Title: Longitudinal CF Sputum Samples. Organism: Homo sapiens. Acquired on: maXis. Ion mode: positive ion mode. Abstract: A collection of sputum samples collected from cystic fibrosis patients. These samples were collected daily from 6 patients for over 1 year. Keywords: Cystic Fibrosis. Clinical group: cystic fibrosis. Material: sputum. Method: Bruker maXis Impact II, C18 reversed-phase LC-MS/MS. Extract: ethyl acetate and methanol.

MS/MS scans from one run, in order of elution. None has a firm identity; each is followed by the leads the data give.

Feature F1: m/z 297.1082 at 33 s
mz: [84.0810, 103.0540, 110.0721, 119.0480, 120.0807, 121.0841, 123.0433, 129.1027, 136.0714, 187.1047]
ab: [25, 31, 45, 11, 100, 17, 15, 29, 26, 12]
annotation: ["C5H10N+", "C8H7+", null, "C8H7O+", "C8H10N+", null, "C7H7O2+", "C6H13N2O+", null, null]
Result: C13H17N2O6+; most likely C13H16N2O6 as [M+H]+. No structure assigned. This scan alone may not settle the call.

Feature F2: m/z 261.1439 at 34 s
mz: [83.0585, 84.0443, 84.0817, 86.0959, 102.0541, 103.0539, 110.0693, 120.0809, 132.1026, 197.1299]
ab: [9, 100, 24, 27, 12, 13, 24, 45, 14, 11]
annotation: [null, "C4H6NO+", null, "C5H12N+", "C4H8NO2+", "C8H7+", null, "C8H10N+", null, null]
Result: C11H21N2O5+; most likely C11H20N2O5 as [M+H]+. No structure assigned. Likely class: Carboxylic acids and derivatives. This scan alone may not settle the call.
Candidates for C11H20N2O5 [M+H]+, with the chance of each: Glu-Leu, CC(C)CC(NC(=O)C(N)CCC(=O)O)C(=O)O (45%); glutamylisoleucine, CCC(C)C(NC(=O)C(N)CCC(=O)O)C(=O)O (4%); none of these (51%)

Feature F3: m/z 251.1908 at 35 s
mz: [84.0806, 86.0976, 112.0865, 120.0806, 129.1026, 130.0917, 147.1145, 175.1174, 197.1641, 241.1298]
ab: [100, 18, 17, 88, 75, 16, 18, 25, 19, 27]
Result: No formula scored well. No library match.
